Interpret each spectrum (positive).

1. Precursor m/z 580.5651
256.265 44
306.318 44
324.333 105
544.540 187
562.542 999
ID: Ion formula C37H74NO3+; adduct and structure open. Some main peaks are unassigned, so the spectrum may be mixed. tR 11.6 min.

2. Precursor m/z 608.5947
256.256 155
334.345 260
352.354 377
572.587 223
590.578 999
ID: Tentative composition C39H78NO3+. This scan alone may not settle the call. tR 12.4 min.

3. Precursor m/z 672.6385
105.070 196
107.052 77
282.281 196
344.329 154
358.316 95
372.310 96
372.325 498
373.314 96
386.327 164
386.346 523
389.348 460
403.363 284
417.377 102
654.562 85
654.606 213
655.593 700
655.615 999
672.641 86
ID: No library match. No confident formula. Neutral losses: NH3 to 655.615. tR 12.1 min.

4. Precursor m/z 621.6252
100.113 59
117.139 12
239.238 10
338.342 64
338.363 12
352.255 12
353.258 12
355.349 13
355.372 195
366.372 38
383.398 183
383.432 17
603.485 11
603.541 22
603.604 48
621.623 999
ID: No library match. No confident formula. Fragments with one fitting formula: 117.139 C6H17N2+, 100.113 C6H14N+. tR 11.9 min.

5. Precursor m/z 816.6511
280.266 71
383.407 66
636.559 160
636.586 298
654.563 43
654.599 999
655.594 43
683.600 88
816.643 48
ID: A weak lead: HexCer 40:1;O4, C46H89NO10, [M+H]+. tR 11.9 min.
Peaks: 683.600 = C45H79O4+; 655.594 = C40H79O6+; 654.599 = C40H80NO5+; 654.563 = C39H76NO6+; 636.559 = C39H74NO5+; 280.266 = C18H34NO+

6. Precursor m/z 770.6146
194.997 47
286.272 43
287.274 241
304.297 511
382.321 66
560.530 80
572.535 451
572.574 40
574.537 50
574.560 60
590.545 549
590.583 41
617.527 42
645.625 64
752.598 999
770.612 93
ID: A weak lead: HexCer 38:2;O3, C44H83NO9, [M+H]+. tR 11.4 min.
Peaks: 770.612 = precursor; 752.598 = C44H82NO8+ (H2O lost); 590.583 = C39H76NO2+; 574.560 = C38H72NO2+; 572.574 = C39H74NO+; 572.535 = C38H70NO2+; 560.530 = C33H70NO5+; 287.274 = C21H35+; 286.272 = C17H36NO2+

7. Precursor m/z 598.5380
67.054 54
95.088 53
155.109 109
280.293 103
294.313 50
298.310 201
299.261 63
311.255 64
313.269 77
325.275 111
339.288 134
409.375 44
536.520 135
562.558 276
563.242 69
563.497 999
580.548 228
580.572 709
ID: Tentative composition C36H72NO5+. This scan alone may not settle the call. tR 11.6 min.

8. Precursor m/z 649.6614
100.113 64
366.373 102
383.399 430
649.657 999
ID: Tentatively N-[6-(octadecanoylamino)hexyl]octadecanamide, CCCCCCCCCCCCCCCCCC(=O)NCCCCCCNC(=O)CCCCCCCCCCCCCCCCC or a related isomer (C42H84N2O2, [M+H]+). Likely class: Fatty Acyls. tR 12.5 min.
Peaks: 649.657 = precursor; 383.399 = C24H51N2O+; 366.373 = C24H48NO+; 100.113 = C6H14N+
Possible structures for C42H84N2O2 [M+H]+ (probability): N-[6-(octadecanoylamino)hexyl]octadecanamide, CCCCCCCCCCCCCCCCCC(=O)NCCCCCCNC(=O)CCCCCCCCCCCCCCCCC: 63%; not listed: 37%

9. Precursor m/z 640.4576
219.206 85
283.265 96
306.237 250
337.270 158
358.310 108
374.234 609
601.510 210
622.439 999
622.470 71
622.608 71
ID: Tentative composition C34H67NNaO6S+. This ion alone may not settle the call. tR 11.4 min.

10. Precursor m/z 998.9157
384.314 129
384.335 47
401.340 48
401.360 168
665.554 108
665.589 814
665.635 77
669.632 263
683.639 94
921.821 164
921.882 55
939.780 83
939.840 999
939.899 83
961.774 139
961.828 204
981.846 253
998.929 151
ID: Tentative composition C64H120NO6+. tR 12.4 min.
Peaks: 939.840 = C61H111O6+ (C3H9N lost); 921.882 = C59H117O6+ (C5H3N lost); 921.821 = C61H109O5+ (C3H11NO lost); 683.639 = C46H83O3+; 401.360 = C24H49O4+; 401.340 = C27H45O2+; 384.314 = C22H42NO4+

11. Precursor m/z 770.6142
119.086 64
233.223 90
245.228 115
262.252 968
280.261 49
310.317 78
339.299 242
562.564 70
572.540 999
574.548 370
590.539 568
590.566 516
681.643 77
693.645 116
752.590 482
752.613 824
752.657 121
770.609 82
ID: Ion C44H84NO9+, likely [M+H]+ of C44H83NO9; structure open. Likely class: Sphingolipids. tR 11.5 min.
Peaks: 770.609 = precursor; 590.566 = C42H72N+; 590.539 = C34H72NO6+; 572.540 = C38H70NO2+; 262.252 = C18H32N+; 245.228 = C18H29+; 119.086 = C9H11+

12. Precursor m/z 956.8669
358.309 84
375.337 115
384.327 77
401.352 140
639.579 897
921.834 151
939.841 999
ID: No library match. No confident formula. Neutral losses: NH3 to 939.841, H2O + NH3 to 921.834. tR 12.0 min.

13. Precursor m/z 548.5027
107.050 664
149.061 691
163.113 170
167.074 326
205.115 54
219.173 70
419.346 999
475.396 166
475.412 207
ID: Ion formula C35H66NO3+; adduct and structure open. tR 11.6 min.
Peaks: 475.412 = C31H55O3+ (C4H11N lost); 219.173 = C15H23O+; 163.113 = C11H15O+; 149.061 = C9H9O2+; 107.050 = C7H7O+

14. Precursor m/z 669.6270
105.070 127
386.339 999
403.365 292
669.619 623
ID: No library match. Tentative formulas, best first: C44H81N2O2+ 0.33. tR 12.4 min.

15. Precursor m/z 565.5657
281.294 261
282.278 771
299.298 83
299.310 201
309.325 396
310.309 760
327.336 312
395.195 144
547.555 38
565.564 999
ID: Likely N-[2-(hexadecanoylamino)ethyl]octadecanamide, CCCCCCCCCCCCCCCCCC(=O)NCCNC(=O)CCCCCCCCCCCCCCC or a close isomer (C36H72N2O2, [M+H]+). tR 12.1 min.
Peaks: 565.564 = precursor; 547.555 = C36H71N2O+ (H2O lost); 327.336 = C20H43N2O+; 310.309 = C20H40NO+; 309.325 = C20H41N2+; 299.298 = C19H39O2+; 282.278 = C18H36NO+; 281.294 = C18H37N2+
Possible structures for C36H72N2O2 [M+H]+ (probability): N-[2-(hexadecanoylamino)ethyl]octadecanamide, CCCCCCCCCCCCCCCCCC(=O)NCCNC(=O)CCCCCCCCCCCCCCC: 73%; not listed: 27%

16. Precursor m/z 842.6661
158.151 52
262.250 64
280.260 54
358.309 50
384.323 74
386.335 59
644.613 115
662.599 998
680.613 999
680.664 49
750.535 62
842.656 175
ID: A weak lead: HexCer 42:2;O4, C48H91NO10, [M+H]+. tR 11.8 min.
Peaks: 644.613 = C46H78N+; 358.309 = C24H40NO+

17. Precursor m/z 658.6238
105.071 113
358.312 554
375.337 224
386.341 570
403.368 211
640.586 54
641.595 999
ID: Tentative composition C42H80N3O2+. tR 11.8 min.
Peaks: 641.595 = C42H77N2O2+ (NH3 lost); 403.368 = C26H47N2O+; 386.341 = C26H44NO+; 375.337 = C24H43N2O+; 358.312 = C24H40NO+; 105.071 = C8H9+
Possible structures for C42H76N2O2 [M+NH4]+ (probability): CCCCCCCCCCCCCCCCCC(=O)NCc1cccc(CNC(=O)CCCCCCCCCCCCCCC)c1 (in silico): 20%; not listed: 80%

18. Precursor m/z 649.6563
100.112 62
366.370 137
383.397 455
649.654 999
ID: Tentatively N-[6-(octadecanoylamino)hexyl]octadecanamide, CCCCCCCCCCCCCCCCCC(=O)NCCCCCCNC(=O)CCCCCCCCCCCCCCCCC or a related isomer (C42H84N2O2, [M+H]+). Likely class: Fatty Acyls. tR 12.4 min.
Peaks: 649.654 = precursor; 383.397 = C24H51N2O+; 366.370 = C24H48NO+; 100.112 = C6H14N+
Possible structures for C42H84N2O2 [M+H]+ (probability): N-[6-(octadecanoylamino)hexyl]octadecanamide, CCCCCCCCCCCCCCCCCC(=O)NCCCCCCNC(=O)CCCCCCCCCCCCCCCCC: 63%; not listed: 37%

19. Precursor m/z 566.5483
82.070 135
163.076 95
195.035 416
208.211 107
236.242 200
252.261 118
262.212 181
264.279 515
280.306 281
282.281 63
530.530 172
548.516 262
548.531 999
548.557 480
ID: Ion formula C36H72NO3+; adduct and structure open. This scan alone may not settle the call. tR 11.9 min.

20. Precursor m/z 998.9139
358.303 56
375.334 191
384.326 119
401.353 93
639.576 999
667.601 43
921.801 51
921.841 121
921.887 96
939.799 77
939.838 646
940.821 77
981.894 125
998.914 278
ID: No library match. No confident formula. Neutral losses: NH3 to 981.894, C3H9N to 939.838. tR 12.1 min.

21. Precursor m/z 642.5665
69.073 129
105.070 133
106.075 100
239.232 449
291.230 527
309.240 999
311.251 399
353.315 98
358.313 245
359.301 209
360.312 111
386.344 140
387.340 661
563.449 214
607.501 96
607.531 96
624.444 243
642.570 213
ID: Tentative composition C38H76NO6+. tR 11.8 min.

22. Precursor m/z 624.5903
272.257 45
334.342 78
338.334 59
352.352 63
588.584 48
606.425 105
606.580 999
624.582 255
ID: Tentative composition C39H78NO4+. This scan alone may not settle the call. tR 12.2 min.
Peaks: 606.580 = C39H76NO3+ (H2O lost); 272.257 = C16H34NO2+

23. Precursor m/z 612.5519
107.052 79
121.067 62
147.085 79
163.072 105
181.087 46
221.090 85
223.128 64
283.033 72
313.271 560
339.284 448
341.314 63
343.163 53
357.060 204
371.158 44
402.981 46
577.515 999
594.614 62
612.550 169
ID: Ion C37H74NO5+, likely [M+NH4]+ of C37H70O5; structure open. tR 12.0 min.

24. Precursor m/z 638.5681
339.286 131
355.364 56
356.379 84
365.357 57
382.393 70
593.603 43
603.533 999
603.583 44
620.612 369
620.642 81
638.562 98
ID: Tentative composition C39H76NO5+. This scan alone may not settle the call. tR 11.9 min.
Peaks: 603.533 = C39H71O4+ (H2O + NH3 lost); 339.286 = C21H39O3+

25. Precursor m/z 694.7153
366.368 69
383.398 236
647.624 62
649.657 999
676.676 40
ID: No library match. Tentative formulas, best first: C49H92N+ 0.12. Neutral losses: C2H7N to 649.657. tR 12.4 min.

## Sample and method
Source given for the study: unidentified soil organisms
Acquired on: TripleTOF 5600
Study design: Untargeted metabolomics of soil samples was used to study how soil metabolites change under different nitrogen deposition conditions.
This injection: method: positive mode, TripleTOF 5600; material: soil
Title: Nitrogen deposition soil samples
Keywords: untargeted soil metabolomics
MassIVE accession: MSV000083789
